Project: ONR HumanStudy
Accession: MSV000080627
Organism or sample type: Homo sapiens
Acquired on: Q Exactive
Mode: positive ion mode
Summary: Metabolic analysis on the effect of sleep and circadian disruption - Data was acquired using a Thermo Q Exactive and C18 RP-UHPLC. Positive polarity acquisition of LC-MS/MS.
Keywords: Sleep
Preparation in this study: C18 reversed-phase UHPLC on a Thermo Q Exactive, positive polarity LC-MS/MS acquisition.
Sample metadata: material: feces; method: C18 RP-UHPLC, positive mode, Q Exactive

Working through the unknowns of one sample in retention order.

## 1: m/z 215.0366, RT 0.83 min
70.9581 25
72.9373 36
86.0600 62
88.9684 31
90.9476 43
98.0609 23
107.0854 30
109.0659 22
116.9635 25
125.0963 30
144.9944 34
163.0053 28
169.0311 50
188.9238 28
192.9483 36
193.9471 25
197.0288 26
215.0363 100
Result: Mass differences fit CH2O2 to 169.0311. Fragments with one fitting formula: 109.0659 C7H9O+. No confident formula. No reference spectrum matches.

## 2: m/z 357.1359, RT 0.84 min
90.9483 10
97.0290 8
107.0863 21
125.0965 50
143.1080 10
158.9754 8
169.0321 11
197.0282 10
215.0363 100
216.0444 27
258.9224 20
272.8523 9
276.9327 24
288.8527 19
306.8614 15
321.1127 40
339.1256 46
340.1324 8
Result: Mass differences fit H2O to 339.1256, 2 H2O to 321.1127. Ranked ion formulas (unconfirmed): C17H25O6S+ (66% of fragment height). Top candidate: [M+H]+ of C17H24O6S. Assuming C17H25O6S+: fragments: 339.1256 C17H23O5S+, 321.1127 C17H21O4S+, 215.0363 C9H11O4S+, 197.0282 C9H9O3S+, 169.0321 C8H9O2S+, 158.9754 C5H3O4S+, 143.1080 C8H15O2+, 107.0863 C8H11+, 97.0290 C5H5O2+. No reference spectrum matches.

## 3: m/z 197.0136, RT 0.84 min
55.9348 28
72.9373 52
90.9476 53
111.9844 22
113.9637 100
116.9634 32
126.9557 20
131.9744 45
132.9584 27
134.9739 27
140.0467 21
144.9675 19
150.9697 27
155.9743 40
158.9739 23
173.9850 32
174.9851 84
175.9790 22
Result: Reads as inorganic or metal-containing ion.

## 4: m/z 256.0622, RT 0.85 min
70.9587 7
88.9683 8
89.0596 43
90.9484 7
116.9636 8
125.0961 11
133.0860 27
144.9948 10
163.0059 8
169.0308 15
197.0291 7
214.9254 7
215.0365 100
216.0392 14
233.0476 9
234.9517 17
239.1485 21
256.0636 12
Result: Reads as iron adduct ion (FeC10H18NO3+).

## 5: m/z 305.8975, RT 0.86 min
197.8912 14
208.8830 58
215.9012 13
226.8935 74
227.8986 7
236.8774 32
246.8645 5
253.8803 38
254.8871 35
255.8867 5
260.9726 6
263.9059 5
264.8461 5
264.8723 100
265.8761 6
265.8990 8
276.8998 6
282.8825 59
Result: Reads as inorganic or metal-containing ion.

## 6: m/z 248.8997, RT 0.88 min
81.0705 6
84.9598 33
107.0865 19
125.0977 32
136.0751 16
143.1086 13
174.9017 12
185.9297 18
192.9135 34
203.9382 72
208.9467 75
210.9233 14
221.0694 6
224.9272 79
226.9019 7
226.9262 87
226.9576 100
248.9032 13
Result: Reads as inorganic or metal-containing ion.

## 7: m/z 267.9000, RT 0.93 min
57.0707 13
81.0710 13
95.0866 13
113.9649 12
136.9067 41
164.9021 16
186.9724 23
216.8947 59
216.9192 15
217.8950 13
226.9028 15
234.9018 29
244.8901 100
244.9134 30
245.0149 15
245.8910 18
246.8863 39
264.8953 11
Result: Reads as inorganic or metal-containing ion.

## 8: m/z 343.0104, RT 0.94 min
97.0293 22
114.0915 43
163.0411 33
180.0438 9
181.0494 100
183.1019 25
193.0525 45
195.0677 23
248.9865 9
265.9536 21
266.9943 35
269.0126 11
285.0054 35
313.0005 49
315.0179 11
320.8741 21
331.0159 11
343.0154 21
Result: Mass differences fit CO to 315.0179, CH2O to 313.0005, C2H2O3 to 269.0126. No confident formula. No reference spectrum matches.

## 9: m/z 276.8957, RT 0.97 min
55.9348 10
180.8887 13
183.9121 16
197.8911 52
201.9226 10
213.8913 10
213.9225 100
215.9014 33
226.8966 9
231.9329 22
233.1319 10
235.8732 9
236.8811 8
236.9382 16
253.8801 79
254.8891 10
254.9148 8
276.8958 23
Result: Reads as inorganic or metal-containing ion.

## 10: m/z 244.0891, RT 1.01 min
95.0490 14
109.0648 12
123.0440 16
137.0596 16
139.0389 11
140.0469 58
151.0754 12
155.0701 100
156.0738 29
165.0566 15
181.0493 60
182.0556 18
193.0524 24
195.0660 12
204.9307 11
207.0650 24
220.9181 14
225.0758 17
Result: Ion C11H15O6+, likely [M+H]+ of C11H14O6; structure open. What was isolated is the M+1 isotope of that ion.

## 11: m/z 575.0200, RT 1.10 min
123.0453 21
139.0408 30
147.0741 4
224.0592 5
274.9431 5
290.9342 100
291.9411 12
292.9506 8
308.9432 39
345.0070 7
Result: Reads as inorganic or metal-containing ion.

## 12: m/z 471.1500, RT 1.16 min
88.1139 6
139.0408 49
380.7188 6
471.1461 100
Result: Tentative composition C21H27O12+. Another ion of the same compound would help confirm this.

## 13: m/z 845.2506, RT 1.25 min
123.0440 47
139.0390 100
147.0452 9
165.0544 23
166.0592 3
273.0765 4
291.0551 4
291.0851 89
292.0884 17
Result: Tentative composition C40H45O20+. Another ion of the same compound would help confirm this.
Peak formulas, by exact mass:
- 291.0851 = C15H15O6+
- 291.0551 = C7H15O12+
- 165.0544 = C9H9O3+
- 147.0452 = C9H7O2+
- 139.0390 = C7H7O3+
- 123.0440 = C7H7O2+

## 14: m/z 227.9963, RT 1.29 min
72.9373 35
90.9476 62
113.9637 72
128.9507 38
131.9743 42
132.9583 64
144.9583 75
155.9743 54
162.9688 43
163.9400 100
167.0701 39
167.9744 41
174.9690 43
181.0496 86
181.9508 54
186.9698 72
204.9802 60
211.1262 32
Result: Mass differences fit C2H4O2 to 167.9744. No confident formula. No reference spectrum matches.

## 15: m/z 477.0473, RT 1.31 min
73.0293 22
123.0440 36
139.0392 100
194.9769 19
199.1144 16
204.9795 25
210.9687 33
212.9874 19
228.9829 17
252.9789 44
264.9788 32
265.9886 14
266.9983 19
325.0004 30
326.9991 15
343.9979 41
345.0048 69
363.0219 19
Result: Mass differences fit C5H8O4 to 345.0048. Fragments with one fitting formula: 73.0293 C3H5O2+. No confident formula. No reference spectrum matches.

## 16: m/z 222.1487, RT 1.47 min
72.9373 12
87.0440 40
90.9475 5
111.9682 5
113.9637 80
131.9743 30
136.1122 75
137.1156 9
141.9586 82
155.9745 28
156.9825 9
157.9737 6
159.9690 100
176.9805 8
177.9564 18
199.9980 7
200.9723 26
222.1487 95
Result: Tentative composition C13H20NO2+. Some main peaks are unassigned, so the spectrum may be mixed.

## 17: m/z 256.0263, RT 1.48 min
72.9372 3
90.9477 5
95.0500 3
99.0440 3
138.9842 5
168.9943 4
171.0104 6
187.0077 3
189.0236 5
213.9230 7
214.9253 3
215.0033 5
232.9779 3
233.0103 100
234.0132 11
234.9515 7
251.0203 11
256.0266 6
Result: Reads as iron adduct ion (FeC9H14NO4+).

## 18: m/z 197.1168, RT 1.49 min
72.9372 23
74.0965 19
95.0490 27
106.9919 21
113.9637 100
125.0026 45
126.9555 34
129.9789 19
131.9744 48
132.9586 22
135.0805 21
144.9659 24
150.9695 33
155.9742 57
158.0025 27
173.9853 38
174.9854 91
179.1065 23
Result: Tentative composition C11H17O3+. Some main peaks are unassigned, so the spectrum may be mixed.

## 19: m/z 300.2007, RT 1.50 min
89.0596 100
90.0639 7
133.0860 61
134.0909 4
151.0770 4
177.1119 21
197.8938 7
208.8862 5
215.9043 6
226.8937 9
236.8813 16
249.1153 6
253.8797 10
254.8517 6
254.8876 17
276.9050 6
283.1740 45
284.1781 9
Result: Tentative composition C12H30NO7+. A better scan would help confirm this.
Peak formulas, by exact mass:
- 283.1740 = C12H27O7+ loss of NH3
- 133.0860 = C6H13O3+
- 89.0596 = C4H9O2+
Candidates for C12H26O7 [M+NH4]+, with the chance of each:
- Hexaethylene glycol, OCCOCCOCCOCCOCCOCCO 0.25
- COC(COCCOCCOCC(OC)OC)OC 0.04
- not listed 0.71

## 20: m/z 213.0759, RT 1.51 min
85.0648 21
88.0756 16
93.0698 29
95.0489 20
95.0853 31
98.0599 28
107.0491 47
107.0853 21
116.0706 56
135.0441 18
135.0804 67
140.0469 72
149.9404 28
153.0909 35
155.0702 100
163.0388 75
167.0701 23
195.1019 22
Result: Tentatively Danielone, COc1cc(C(=O)CO)cc(OC)c1O (C10H12O5, [M+H]+).
Peak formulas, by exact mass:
- 167.0701 = C9H11O3+ loss of CH2O2
- 163.0388 = C9H7O3+ loss of CH6O2
- 155.0702 = C8H11O3+ loss of C2H2O2
- 135.0804 = C9H11O+ loss of CH2O4
- 135.0441 = C8H7O2+ loss of C2H6O3
- 107.0853 = C8H11+
- 107.0491 = C7H7O+
- 95.0853 = C7H11+
- 95.0489 = C6H7O+
- 93.0698 = C7H9+
- 85.0648 = C5H9O+
Candidates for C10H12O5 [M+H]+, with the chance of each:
- Danielone, COc1cc(C(=O)CO)cc(OC)c1O 0.62
- not listed 0.38

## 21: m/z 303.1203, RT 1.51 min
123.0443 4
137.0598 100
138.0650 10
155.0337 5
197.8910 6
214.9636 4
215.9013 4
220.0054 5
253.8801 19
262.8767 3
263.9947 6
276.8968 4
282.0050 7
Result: Ion C17H19O5+, likely [M+H]+ of C17H18O5; structure open. A better scan would help confirm this.
Peak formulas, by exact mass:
- 155.0337 = C7H7O4+
- 137.0598 = C8H9O2+

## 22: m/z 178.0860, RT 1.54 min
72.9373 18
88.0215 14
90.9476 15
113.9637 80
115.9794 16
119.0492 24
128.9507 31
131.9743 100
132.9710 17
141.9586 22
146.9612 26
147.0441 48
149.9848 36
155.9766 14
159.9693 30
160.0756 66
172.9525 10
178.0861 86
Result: Tentative composition C10H12NO2+. Some main peaks are unassigned, so the spectrum may be mixed.

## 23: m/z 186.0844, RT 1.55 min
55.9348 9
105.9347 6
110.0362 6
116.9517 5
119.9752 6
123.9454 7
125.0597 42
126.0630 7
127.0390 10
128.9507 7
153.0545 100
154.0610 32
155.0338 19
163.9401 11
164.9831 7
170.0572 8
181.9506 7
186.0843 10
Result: Ion C9H13O4+, likely [M+H]+ of C9H12O4; structure open. What was isolated is the M+1 isotope of that ion.

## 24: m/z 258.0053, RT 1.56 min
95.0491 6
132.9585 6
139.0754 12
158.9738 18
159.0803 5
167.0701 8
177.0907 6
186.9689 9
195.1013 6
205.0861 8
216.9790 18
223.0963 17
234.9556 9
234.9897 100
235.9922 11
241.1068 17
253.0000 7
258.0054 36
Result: Reads as iron adduct ion (FeC8H12NO5+).

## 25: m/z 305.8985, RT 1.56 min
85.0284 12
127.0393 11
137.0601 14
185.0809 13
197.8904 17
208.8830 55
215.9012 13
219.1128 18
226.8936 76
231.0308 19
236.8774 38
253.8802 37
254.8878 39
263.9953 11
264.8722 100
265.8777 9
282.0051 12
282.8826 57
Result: Reads as inorganic or metal-containing ion.
